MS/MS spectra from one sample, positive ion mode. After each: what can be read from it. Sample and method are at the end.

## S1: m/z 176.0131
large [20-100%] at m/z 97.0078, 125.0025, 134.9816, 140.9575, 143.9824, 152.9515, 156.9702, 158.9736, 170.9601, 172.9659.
Reads as inorganic or metal-containing ion. Estimated probability 0.80. Observed at 136 s.

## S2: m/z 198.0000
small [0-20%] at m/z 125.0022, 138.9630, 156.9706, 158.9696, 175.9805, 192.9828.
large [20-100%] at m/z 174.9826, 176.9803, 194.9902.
Reads as inorganic or metal-containing ion. Estimated probability 0.80. Observed at 140 s.

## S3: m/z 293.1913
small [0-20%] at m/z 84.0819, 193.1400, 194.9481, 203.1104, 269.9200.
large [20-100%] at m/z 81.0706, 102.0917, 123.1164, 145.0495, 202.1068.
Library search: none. Formula: undetermined. Observed at 156 s.

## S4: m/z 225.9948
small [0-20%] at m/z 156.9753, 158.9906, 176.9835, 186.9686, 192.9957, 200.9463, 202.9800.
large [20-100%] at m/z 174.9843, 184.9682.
Reads as inorganic or metal-containing ion. Estimated probability 0.80. Observed at 119 s.

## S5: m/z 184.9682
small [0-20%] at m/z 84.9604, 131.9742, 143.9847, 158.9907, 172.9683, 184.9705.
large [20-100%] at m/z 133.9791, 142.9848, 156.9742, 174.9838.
Reads as inorganic or metal-containing ion. Estimated probability 0.80. Observed at 148 s.

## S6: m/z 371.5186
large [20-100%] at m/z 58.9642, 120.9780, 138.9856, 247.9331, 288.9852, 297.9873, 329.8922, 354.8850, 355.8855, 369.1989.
Reads as inorganic or metal-containing ion. This scan alone may not settle the call. Estimated probability 0.78. Observed at 164 s.

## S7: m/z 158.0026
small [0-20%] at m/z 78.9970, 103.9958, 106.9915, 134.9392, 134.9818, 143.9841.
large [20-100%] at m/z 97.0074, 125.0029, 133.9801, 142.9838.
Reads as inorganic or metal-containing ion. Estimated probability 0.80. Observed at 123 s.

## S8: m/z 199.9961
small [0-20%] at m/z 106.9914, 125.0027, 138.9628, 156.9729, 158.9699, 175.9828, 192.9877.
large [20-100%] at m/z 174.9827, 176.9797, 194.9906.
Reads as inorganic or metal-containing ion. Estimated probability 0.80. Observed at 150 s.

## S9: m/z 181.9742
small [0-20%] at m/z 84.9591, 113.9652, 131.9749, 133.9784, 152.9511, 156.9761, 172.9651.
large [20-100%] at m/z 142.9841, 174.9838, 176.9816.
Reads as inorganic or metal-containing ion. Estimated probability 0.80. Observed at 154 s.

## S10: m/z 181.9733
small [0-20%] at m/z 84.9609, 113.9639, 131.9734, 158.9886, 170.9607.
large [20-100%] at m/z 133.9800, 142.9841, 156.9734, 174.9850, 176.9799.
Reads as inorganic or metal-containing ion. Estimated probability 0.80. Observed at 118 s.

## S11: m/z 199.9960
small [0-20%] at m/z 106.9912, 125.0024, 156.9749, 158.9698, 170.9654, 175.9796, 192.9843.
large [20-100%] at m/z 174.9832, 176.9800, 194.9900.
Reads as inorganic or metal-containing ion. Estimated probability 0.80. Observed at 178 s.

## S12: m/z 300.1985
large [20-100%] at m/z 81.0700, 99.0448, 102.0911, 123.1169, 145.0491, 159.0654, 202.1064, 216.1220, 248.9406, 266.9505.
Probably not a sample metabolite as such: magnesium adduct ion, MgC12H31NO4Na+. Estimated probability 0.56. Observed at 179 s.

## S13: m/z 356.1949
small [0-20%] at m/z 164.1082, 244.1187 [C12H17N2NaO2+•], 248.9399, 262.9133, 266.9538, 272.1445, 299.9028, 329.8865.
large [20-100%] at m/z 271.1409 [C14H20N2NaO2+ loss of C4H7NO], 356.1947 [C18H27N3NaO3+ (precursor)].
Likely formula C18H27N3O3 ([M+Na]+, ion C18H27N3NaO3+). Another ion of the same compound would help confirm this. Estimated probability 0.85. Observed at 178 s.

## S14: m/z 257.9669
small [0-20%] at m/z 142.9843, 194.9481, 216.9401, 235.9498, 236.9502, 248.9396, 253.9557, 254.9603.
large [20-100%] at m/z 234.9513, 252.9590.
Reads as inorganic or metal-containing ion. Estimated probability 0.80. Observed at 176 s.

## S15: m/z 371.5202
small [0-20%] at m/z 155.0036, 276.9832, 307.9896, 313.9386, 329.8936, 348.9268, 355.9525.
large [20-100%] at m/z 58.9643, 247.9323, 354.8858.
Reads as inorganic or metal-containing ion. This scan alone may not settle the call. Estimated probability 0.76. Observed at 144 s.

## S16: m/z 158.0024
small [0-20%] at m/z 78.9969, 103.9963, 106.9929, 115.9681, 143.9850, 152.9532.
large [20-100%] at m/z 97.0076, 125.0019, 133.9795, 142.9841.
Reads as inorganic or metal-containing ion. Estimated probability 0.80. Observed at 125 s.

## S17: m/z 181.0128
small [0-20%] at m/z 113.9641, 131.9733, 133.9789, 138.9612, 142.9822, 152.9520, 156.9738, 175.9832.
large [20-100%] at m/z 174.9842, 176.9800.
Reads as inorganic or metal-containing ion. Estimated probability 0.80. Observed at 156 s.

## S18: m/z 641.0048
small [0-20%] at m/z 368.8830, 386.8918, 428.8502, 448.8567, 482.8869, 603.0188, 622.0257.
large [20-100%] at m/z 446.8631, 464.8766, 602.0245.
Reads as inorganic or metal-containing ion. Estimated probability 0.80. Observed at 144 s.

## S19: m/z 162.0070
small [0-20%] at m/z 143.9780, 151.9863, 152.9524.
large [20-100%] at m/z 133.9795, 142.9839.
Reads as inorganic or metal-containing ion. Estimated probability 0.80. Observed at 162 s.

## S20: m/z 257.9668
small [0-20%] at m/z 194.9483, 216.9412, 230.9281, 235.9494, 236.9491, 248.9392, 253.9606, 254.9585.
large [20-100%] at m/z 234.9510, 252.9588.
Reads as inorganic or metal-containing ion. Estimated probability 0.80. Observed at 175 s.

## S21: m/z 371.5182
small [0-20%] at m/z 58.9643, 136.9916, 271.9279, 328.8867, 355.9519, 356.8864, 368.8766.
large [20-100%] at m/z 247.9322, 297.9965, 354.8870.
Reads as inorganic or metal-containing ion. Estimated probability 0.80. Observed at 155 s.

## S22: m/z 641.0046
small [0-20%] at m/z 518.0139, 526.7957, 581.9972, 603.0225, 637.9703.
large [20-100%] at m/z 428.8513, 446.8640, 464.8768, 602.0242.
Reads as inorganic or metal-containing ion. Estimated probability 0.80. Observed at 149 s.

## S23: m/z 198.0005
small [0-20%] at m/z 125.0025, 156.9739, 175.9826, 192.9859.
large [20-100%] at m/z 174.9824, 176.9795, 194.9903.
Reads as inorganic or metal-containing ion. Estimated probability 0.80. Observed at 119 s.

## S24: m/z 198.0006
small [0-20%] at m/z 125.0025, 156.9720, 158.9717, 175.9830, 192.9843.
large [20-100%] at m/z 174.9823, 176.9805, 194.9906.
Reads as inorganic or metal-containing ion. Estimated probability 0.80. Observed at 139 s.

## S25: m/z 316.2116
small [0-20%] at m/z 81.0703 [C6H9+], 84.0814 [C5H10N+], 103.0941, 105.0339 [C7H5O+], 115.0389 [C5H7O3+], 128.1066 [C7H14NO+ loss of C9H16O4], 149.0602 [C9H9O2+ loss of C7H21NO3], 316.2121 [C16H30NO5+ (precursor)].
large [20-100%] at m/z 102.0915 [C5H12NO+], 123.1166 [C9H15+ loss of C7H15NO5].
Likely formula C16H29NO5 ([M+H]+, ion C16H30NO5+). Estimated probability 0.90. Observed at 137 s.
Candidates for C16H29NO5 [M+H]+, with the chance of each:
- COC(=O)CCC(=O)OCCN1C(C)(C)CC(O)CC1(C)C, p=0.11
- CC1(C)CC(OC(=O)CCCC(=O)O)CC(C)(C)N1CCO (in silico), p=0.03
- COC(=O)CCC(=O)OC1CC(C)(C)N(CCO)C(C)(C)C1 (in silico), p=0.03
- none of these, p=0.83

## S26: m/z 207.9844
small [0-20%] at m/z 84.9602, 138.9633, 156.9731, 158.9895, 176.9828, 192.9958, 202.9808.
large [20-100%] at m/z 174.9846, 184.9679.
Reads as inorganic or metal-containing ion. Estimated probability 0.80. Observed at 163 s.

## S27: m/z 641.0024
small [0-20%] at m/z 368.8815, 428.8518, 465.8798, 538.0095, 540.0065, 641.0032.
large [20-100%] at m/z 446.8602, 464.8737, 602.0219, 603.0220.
Reads as inorganic or metal-containing ion. This scan alone may not settle the call. Estimated probability 0.73. Observed at 127 s.

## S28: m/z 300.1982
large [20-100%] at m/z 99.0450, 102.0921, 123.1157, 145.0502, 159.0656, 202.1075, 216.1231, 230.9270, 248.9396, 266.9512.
Probably not a sample metabolite as such: magnesium adduct ion, MgC12H31NO4Na+. Estimated probability 0.56. Observed at 173 s.

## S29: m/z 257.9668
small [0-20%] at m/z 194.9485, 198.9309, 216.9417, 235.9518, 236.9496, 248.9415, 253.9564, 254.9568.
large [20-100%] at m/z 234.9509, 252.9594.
Reads as inorganic or metal-containing ion. Estimated probability 0.80. Observed at 166 s.

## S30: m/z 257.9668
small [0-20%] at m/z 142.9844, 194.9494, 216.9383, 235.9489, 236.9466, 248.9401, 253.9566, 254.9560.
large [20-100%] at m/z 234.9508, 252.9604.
Reads as inorganic or metal-containing ion. Estimated probability 0.80. Observed at 135 s.

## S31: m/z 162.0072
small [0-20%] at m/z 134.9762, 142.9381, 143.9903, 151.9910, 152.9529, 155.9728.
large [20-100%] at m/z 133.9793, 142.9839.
Reads as inorganic or metal-containing ion. Estimated probability 0.80. Observed at 129 s.

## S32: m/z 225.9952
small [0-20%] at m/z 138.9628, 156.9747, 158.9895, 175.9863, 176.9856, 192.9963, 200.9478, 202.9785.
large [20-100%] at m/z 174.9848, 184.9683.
Reads as inorganic or metal-containing ion. Estimated probability 0.80. Observed at 150 s.

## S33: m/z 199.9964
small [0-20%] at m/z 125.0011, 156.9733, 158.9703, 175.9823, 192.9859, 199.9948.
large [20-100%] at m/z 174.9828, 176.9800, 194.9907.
Reads as inorganic or metal-containing ion. Estimated probability 0.80. Observed at 142 s.

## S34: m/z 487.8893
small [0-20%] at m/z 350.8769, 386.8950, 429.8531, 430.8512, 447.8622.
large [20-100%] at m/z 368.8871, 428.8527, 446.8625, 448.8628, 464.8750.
Reads as inorganic or metal-containing ion. Estimated probability 0.80. Observed at 163 s.

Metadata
Source: Mus musculus
MS platform: impact
Study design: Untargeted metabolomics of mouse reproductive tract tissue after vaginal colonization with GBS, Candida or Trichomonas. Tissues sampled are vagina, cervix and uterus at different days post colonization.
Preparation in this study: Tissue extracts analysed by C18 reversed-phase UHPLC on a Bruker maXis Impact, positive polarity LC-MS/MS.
Sample: material: cervix; method: C18 RP-UHPLC positive maXis Impact; treatment: GBS colonization
Tags: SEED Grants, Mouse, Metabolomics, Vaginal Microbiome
